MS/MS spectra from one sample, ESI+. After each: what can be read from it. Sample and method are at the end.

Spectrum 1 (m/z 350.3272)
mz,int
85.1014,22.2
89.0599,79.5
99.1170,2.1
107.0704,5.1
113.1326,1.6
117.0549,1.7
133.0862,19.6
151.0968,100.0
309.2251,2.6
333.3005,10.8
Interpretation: [M+NH4]+ of C19H40O4; a weak lead is 2-[2-(2-tridecoxyethoxy)ethoxy]ethanol, CCCCCCCCCCCCCOCCOCCOCCO or something close to it. Likely class: Organooxygen compounds. RT = 11.0 min.
Annotated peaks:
85.1014 = C6H13+
107.0704 = C4H11O3+
151.0968 = C6H15O4+
333.3005 = C19H41O4+ (NH3 lost)
Chance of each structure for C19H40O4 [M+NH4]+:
0.57 2-[2-(2-tridecoxyethoxy)ethoxy]ethanol, CCCCCCCCCCCCCOCCOCCOCCO
0.43 none of these

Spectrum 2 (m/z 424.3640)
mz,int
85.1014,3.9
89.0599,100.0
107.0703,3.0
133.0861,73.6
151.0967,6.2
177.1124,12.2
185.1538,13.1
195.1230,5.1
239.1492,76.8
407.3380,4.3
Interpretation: Likely Laureth-5, CCCCCCCCCCCCOCCOCCOCCOCCOCCO or a close isomer (C22H46O6, [M+NH4]+). Likely class: Organooxygen compounds. RT = 10.8 min.
Annotated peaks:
151.0967 = C6H15O4+
185.1538 = C11H21O2+
195.1230 = C8H19O5+
239.1492 = C10H23O6+
407.3380 = C22H47O6+ (NH3 lost)
Chance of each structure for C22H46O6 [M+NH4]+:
0.80 Laureth-5, CCCCCCCCCCCCOCCOCCOCCOCCOCCO
0.20 none of these

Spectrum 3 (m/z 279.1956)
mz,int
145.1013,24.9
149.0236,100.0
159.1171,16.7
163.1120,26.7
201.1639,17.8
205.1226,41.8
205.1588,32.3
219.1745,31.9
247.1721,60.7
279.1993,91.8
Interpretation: Mass differences fit C2H4O2 to 219.1745. By mass alone: 163.1120 C11H15O+, 159.1171 C12H15+, 145.1013 C11H13+. RT = 10.2 min

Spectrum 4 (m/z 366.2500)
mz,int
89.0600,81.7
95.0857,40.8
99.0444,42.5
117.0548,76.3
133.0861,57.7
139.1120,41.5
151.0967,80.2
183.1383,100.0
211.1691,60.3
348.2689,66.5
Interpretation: Likely formula C17H32O7 ([M+NH4]+, ion C17H36NO7+). A better scan would help confirm this. RT = 9.7 min.
Annotated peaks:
89.0600 = C4H9O2+
95.0857 = C7H11+
99.0444 = C5H7O2+
117.0548 = C5H9O3+
133.0861 = C6H13O3+
139.1120 = C9H15O+
151.0967 = C6H15O4+
183.1383 = C11H19O2+

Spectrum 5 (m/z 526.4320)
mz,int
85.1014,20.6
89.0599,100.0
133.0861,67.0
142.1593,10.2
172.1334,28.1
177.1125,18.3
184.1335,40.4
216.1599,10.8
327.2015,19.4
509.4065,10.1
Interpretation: Composition C27H60NO8+; not identified further. Likely class: Organooxygen compounds. A better scan would help confirm this. RT = 10.9 min.
Annotated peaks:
85.1014 = C6H13+
172.1334 = C9H18NO2+
184.1335 = C10H18NO2+
216.1599 = C11H22NO3+
327.2015 = C14H31O8+
509.4065 = C27H57O8+ (NH3 lost)

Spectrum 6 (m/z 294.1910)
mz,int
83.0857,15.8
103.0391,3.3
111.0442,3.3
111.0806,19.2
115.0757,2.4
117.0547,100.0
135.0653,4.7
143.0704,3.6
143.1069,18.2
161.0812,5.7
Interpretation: Likely formula C13H24O6 ([M+NH4]+, ion C13H28NO6+). RT = 8.0 min.
Annotated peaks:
83.0857 = C6H11+
111.0806 = C7H11O+
117.0547 = C5H9O3+
135.0653 = C5H11O4+
143.1069 = C8H15O2+
161.0812 = C7H13O4+

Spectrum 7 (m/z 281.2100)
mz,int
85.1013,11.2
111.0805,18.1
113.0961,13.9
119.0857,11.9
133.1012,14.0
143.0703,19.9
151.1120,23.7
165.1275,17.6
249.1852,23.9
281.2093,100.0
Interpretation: By mass alone: 165.1275 C11H17O+, 151.1120 C10H15O+, 143.0703 C7H11O3+, 133.1012 C10H13+, 119.0857 C9H11+, 113.0961 C7H13O+, 111.0805 C7H11O+, 85.1013 C6H13+. RT = 8.4 min

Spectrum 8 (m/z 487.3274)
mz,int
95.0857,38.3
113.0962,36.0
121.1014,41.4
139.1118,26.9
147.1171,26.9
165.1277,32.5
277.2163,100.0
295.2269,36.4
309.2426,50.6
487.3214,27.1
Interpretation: Likely formula C26H46O8 ([M+H]+, ion C26H47O8+). This ion alone may not settle the call. RT = 10.6 min.
Annotated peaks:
95.0857 = C7H11+
113.0962 = C7H13O+
121.1014 = C9H13+
139.1118 = C9H15O+
147.1171 = C11H15+
165.1277 = C11H17O+
277.2163 = C18H29O2+
295.2269 = C18H31O3+
309.2426 = C19H33O3+
487.3214 = C26H47O8+ (precursor)

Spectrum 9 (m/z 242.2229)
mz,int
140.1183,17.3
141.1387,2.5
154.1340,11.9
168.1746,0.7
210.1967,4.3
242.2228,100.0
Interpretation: Likely formula C13H27N3O ([M+H]+, ion C13H28N3O+). RT = 7.1 min.
Annotated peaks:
140.1183 = C7H14N3+
141.1387 = C8H17N2+
154.1340 = C8H16N3+ (C5H12O lost)
210.1967 = C12H24N3+ (CH4O lost)
242.2228 = C13H28N3O+ (precursor)

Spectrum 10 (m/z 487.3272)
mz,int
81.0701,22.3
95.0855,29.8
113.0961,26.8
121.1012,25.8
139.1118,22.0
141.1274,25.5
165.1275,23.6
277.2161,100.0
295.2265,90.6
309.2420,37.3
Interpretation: Likely formula C26H46O8 ([M+H]+, ion C26H47O8+). This ion alone may not settle the call. RT = 10.5 min.
Annotated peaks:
81.0701 = C6H9+
95.0855 = C7H11+
113.0961 = C7H13O+
121.1012 = C9H13+
139.1118 = C9H15O+
141.1274 = C9H17O+
165.1275 = C11H17O+
277.2161 = C18H29O2+
295.2265 = C18H31O3+
309.2420 = C19H33O3+

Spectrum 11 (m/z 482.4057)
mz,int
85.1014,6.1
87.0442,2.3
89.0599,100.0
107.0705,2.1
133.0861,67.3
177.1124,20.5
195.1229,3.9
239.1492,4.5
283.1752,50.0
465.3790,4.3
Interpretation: Likely formula C25H52O7 ([M+NH4]+, ion C25H56NO7+). Likely class: Organooxygen compounds. RT = 11.0 min.
Annotated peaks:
85.1014 = C6H13+
239.1492 = C10H23O6+
283.1752 = C12H27O7+
465.3790 = C25H53O7+ (NH3 lost)
Chance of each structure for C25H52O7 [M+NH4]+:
0.27 CCCCCCCCCCCCCOCCOCCOCCOCCOCCOCCO
0.08 CCCCCCCCCCCC(C)OCCOCCOCCOCCOCCOCCO (in silico)
0.65 none of these

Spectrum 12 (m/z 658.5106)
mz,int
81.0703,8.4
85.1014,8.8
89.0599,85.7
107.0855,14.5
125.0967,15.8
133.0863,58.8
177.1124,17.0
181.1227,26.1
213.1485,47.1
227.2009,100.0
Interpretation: Likely formula C33H68O11 ([M+NH4]+, ion C33H72NO11+). Likely class: Organooxygen compounds. RT = 11.1 min.
Annotated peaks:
81.0703 = C6H9+
85.1014 = C6H13+
89.0599 = C4H9O2+
107.0855 = C8H11+
125.0967 = C8H13O+
133.0863 = C6H13O3+
177.1124 = C8H17O4+
181.1227 = C11H17O2+
213.1485 = C12H21O3+
227.2009 = C14H27O2+
Chance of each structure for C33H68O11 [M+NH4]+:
0.20 C13-Alcohol-10-ethoxylate, CCCCCCCCCCCCCOCCOCCOCCOCCOCCOCCOCCOCCOCCOCCO
0.80 none of these

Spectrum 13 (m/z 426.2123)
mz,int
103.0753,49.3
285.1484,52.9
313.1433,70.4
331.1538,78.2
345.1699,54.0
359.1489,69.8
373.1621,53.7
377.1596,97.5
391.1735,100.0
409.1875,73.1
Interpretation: Likely formula C21H28O8 ([M+NH4]+, ion C21H32NO8+). RT = 7.5 min.
Annotated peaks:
103.0753 = C5H11O2+
285.1484 = C18H21O3+
313.1433 = C19H21O4+
331.1538 = C19H23O5+ (C2H9NO3 lost)
345.1699 = C20H25O5+ (CH7NO3 lost)
359.1489 = C20H23O6+ (CH9NO2 lost)
377.1596 = C20H25O7+ (CH7NO lost)

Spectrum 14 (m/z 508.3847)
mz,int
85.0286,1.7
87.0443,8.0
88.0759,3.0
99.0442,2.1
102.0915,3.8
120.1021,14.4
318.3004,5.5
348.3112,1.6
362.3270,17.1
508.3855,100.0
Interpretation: Ranked ion formulas (unconfirmed): C26H54NO8+, score 0.84. Assuming C26H54NO8+: fragments: 362.3270 C20H44NO4+, 348.3112 C19H42NO4+, 318.3004 C18H40NO3+, 99.0442 C5H7O2+, 87.0443 C4H7O2+, 85.0286 C4H5O2+. Mass differences fit C6H10O4 to 362.3270. RT = 9.2 min

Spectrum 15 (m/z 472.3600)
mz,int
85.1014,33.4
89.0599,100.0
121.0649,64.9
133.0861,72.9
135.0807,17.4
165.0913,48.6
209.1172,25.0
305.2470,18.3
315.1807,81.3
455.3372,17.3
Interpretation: By mass alone: 165.0913 C10H13O2+, 135.0807 C9H11O+, 133.0861 C6H13O3+, 121.0649 C8H9O+, 89.0599 C4H9O2+, 85.1014 C6H13+. Possible markers: 133.0861 (polyethylene glycol unit), 89.0599 (polyethylene glycol unit). RT = 10.9 min

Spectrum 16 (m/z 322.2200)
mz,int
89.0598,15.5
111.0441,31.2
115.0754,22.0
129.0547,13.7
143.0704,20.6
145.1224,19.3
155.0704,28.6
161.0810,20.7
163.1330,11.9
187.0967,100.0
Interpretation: By mass alone: 115.0754 C6H11O2+, 111.0441 C6H7O2+, 89.0598 C4H9O2+. Possible markers: 89.0598 (polyethylene glycol unit). RT = 9.3 min

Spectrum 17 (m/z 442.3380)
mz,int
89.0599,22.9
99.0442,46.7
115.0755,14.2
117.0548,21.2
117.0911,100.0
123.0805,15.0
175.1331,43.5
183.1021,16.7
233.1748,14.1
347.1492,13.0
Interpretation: [M+NH4]+ of C21H44O8; a weak lead is PPG (7), CC(O)COC(C)COC(C)COC(C)COC(C)COC(C)COC(C)CO or something close to it. RT = 7.1 min.
Annotated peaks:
89.0599 = C4H9O2+
99.0442 = C5H7O2+
115.0755 = C6H11O2+
117.0548 = C5H9O3+
117.0911 = C6H13O2+
123.0805 = C8H11O+
175.1331 = C9H19O3+
183.1021 = C10H15O3+
233.1748 = C12H25O4+
Chance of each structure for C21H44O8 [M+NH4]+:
0.08 PPG (7), CC(O)COC(C)COC(C)COC(C)COC(C)COC(C)COC(C)CO
0.03 OCCCOCCCOCCCOCCCOCCCOCCCOCCCO
0.89 none of these

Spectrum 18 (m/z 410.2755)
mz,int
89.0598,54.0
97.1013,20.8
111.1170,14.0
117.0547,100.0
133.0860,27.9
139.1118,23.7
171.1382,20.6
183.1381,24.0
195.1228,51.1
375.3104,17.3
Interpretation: Likely formula C19H36O8 ([M+NH4]+, ion C19H40NO8+). RT = 9.7 min.
Annotated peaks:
89.0598 = C4H9O2+
97.1013 = C7H13+
111.1170 = C8H15+
117.0547 = C5H9O3+
133.0860 = C6H13O3+
139.1118 = C9H15O+
171.1382 = C10H19O2+
183.1381 = C11H19O2+
195.1228 = C8H19O5+

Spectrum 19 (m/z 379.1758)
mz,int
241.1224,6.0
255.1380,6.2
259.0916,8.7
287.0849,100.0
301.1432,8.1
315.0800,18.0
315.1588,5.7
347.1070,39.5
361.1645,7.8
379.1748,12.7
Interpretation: Likely formula C20H26O7 ([M+H]+, ion C20H27O7+). Much of the strong signal is not assigned to this ion. RT = 7.1 min

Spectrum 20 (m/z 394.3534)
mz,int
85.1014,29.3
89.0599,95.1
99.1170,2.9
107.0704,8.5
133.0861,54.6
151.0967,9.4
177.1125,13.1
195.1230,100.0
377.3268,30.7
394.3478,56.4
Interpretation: Mass differences fit NH3 to 377.3268. By mass alone: 151.0967 C6H15O4+, 133.0861 C6H13O3+, 107.0704 C4H11O3+, 89.0599 C4H9O2+, 85.1014 C6H13+. Possible markers: 133.0861 (polyethylene glycol unit), 89.0599 (polyethylene glycol unit). RT = 10.9 min

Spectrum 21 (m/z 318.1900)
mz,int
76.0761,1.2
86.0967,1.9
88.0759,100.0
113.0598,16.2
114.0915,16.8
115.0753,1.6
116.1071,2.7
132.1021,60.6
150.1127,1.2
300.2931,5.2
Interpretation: By mass alone: 132.1021 C6H14NO2+, 114.0915 C6H12NO+, 113.0598 C6H9O2+, 88.0759 C4H10NO+. RT = 9.4 min

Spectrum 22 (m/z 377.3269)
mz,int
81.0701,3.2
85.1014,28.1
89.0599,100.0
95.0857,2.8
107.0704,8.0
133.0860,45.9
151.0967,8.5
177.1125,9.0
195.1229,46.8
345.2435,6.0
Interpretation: [M+H]+ of C21H44O5; a weak lead is 2-[2-[2-(2-tridecoxyethoxy)ethoxy]ethoxy]ethanol, CCCCCCCCCCCCCOCCOCCOCCOCCO or something close to it. Likely class: Organooxygen compounds. RT = 11.0 min.
Annotated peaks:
85.1014 = C6H13+
107.0704 = C4H11O3+
151.0967 = C6H15O4+
195.1229 = C8H19O5+
Chance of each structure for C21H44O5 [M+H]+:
0.62 2-[2-[2-(2-tridecoxyethoxy)ethoxy]ethoxy]ethanol, CCCCCCCCCCCCCOCCOCCOCCOCCO
0.38 none of these

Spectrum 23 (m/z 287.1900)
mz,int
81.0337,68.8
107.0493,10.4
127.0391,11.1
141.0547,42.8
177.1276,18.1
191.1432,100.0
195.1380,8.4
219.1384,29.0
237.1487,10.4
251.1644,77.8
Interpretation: By mass alone: 81.0337 C5H5O+. RT = 7.8 min

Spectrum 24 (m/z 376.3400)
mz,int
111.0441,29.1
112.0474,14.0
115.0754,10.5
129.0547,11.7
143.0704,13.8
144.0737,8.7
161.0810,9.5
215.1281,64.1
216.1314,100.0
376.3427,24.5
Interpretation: By mass alone: 161.0810 C7H13O4+, 143.0704 C7H11O3+, 129.0547 C6H9O3+, 115.0754 C6H11O2+, 111.0441 C6H7O2+. RT = 9.6 min

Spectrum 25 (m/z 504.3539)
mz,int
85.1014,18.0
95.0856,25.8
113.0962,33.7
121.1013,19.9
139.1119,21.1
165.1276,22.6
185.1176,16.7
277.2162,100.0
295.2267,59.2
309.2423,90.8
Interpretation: Likely formula C26H46O8 ([M+NH4]+, ion C26H50NO8+). RT = 10.6 min.
Annotated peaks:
85.1014 = C6H13+
95.0856 = C7H11+
113.0962 = C7H13O+
121.1013 = C9H13+
139.1119 = C9H15O+
165.1276 = C11H17O+
185.1176 = C10H17O3+
277.2162 = C18H29O2+
295.2267 = C18H31O3+
309.2423 = C19H33O3+

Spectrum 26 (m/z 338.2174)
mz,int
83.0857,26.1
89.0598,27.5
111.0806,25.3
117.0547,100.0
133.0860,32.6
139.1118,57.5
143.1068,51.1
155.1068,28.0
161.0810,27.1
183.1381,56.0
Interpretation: Likely formula C15H28O7 ([M+NH4]+, ion C15H32NO7+). RT = 8.2 min.
Annotated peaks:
83.0857 = C6H11+
89.0598 = C4H9O2+
111.0806 = C7H11O+
117.0547 = C5H9O3+
133.0860 = C6H13O3+
139.1118 = C9H15O+
143.1068 = C8H15O2+
155.1068 = C9H15O2+
161.0810 = C7H13O4+
183.1381 = C11H19O2+

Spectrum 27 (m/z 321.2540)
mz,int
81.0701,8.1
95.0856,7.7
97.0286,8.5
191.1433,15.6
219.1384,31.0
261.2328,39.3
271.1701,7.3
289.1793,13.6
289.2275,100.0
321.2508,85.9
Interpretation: Ranked ion formulas (unconfirmed): C19H33N2O2+, score 0.65. Assuming C19H33N2O2+: peaks explained: 289.2275 C18H29N2O+, 261.2328 C17H29N2+, 219.1384 C14H19O2+, 191.1433 C13H19O+, 97.0286 C5H5O2+, 95.0856 C7H11+, 81.0701 C6H9+. Mass differences fit CH4O to 289.2275, C2H4O2 to 261.2328. RT = 10.1 min

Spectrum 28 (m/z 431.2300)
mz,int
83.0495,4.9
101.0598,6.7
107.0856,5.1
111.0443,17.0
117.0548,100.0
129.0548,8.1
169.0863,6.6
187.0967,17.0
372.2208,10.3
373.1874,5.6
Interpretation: Ranked ion formulas (unconfirmed): C22H31N4O5+, score 0.10. By mass alone: 169.0863 C9H13O3+, 129.0548 C6H9O3+, 117.0548 C5H9O3+, 111.0443 C6H7O2+, 107.0856 C8H11+, 101.0598 C5H9O2+. RT = 7.4 min

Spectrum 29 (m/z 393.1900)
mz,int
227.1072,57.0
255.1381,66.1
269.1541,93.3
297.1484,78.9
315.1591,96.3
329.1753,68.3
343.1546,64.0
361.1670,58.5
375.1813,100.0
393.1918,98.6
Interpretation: Likely formula C21H28O7 ([M+H]+, ion C21H29O7+). RT = 7.1 min.
Annotated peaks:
227.1072 = C15H15O2+
255.1381 = C17H19O2+
269.1541 = C18H21O2+
297.1484 = C19H21O3+ (C2H8O4 lost)
315.1591 = C19H23O4+ (C2H6O3 lost)
329.1753 = C20H25O4+ (CH2O2 + H2O lost)
343.1546 = C20H23O5+ (CH6O2 lost)
375.1813 = C21H27O6+ (H2O lost)
393.1918 = C21H29O7+ (precursor)

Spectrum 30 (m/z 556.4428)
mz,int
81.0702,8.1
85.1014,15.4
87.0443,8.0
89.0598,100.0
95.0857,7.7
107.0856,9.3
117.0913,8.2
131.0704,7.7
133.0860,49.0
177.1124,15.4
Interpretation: [M+NH4]+ of C28H58O9; a weak lead is Octaethylene glycol monododecyl ether, CCCCCCCCCCCCOCCOCCOCCOCCOCCOCCOCCOCCO or something close to it. Likely class: Organooxygen compounds. RT = 10.9 min.
Annotated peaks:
81.0702 = C6H9+
85.1014 = C6H13+
87.0443 = C4H7O2+
89.0598 = C4H9O2+
95.0857 = C7H11+
107.0856 = C8H11+
117.0913 = C6H13O2+
131.0704 = C6H11O3+
133.0860 = C6H13O3+
177.1124 = C8H17O4+
Chance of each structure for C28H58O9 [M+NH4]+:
0.53 Octaethylene glycol monododecyl ether, CCCCCCCCCCCCOCCOCCOCCOCCOCCOCCOCCOCCO
0.47 none of these

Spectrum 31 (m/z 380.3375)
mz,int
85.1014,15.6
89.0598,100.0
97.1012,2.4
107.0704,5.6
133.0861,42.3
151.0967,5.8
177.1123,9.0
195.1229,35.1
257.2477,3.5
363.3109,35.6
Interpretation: Likely 3,6,9,12-Tetraoxatetracosan-1-ol, CCCCCCCCCCCCOCCOCCOCCOCCO or a close isomer (C20H42O5, [M+NH4]+). Likely class: Organooxygen compounds. RT = 10.9 min.
Annotated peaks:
85.1014 = C6H13+
107.0704 = C4H11O3+
151.0967 = C6H15O4+
195.1229 = C8H19O5+
363.3109 = C20H43O5+ (NH3 lost)
Chance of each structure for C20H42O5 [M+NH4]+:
0.83 3,6,9,12-Tetraoxatetracosan-1-ol, CCCCCCCCCCCCOCCOCCOCCOCCO
0.06 2-[2-[2-[2-(3-methylundecoxy)ethoxy]ethoxy]ethoxy]ethanol, CCCCCCCCC(C)CCOCCOCCOCCOCCO
0.11 none of these

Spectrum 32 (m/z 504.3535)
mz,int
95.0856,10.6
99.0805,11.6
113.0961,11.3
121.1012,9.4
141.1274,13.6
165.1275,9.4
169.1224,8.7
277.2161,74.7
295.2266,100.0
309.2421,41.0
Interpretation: Likely formula C26H46O8 ([M+NH4]+, ion C26H50NO8+). RT = 10.5 min.
Annotated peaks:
95.0856 = C7H11+
99.0805 = C6H11O+
113.0961 = C7H13O+
121.1012 = C9H13+
141.1274 = C9H17O+
165.1275 = C11H17O+
169.1224 = C10H17O2+
277.2161 = C18H29O2+
295.2266 = C18H31O3+
309.2421 = C19H33O3+

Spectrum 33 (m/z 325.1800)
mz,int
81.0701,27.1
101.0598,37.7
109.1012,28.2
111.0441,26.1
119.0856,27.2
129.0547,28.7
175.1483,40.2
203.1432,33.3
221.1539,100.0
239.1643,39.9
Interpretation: Best ion formula, uncertain: C21H25O3+. A better scan would help confirm this. RT = 8.0 min.
Annotated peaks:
81.0701 = C6H9+
101.0598 = C5H9O2+
109.1012 = C8H13+
111.0441 = C6H7O2+
119.0856 = C9H11+
129.0547 = C6H9O3+
175.1483 = C13H19+
203.1432 = C14H19O+
221.1539 = C14H21O2+

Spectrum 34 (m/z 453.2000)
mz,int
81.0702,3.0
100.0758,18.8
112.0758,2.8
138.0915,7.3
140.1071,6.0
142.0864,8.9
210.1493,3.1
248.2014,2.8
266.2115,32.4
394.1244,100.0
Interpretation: Best ion formula, uncertain: C23H30N2NaO6+. This ion alone may not settle the call. RT = 7.9 min

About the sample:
Source given for the study: environmental samples
Acquired on: Q Exactive
Extract: solid-phase extraction (PPL)
Material: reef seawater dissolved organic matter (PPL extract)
Setting: coral reef, Moorea
Study: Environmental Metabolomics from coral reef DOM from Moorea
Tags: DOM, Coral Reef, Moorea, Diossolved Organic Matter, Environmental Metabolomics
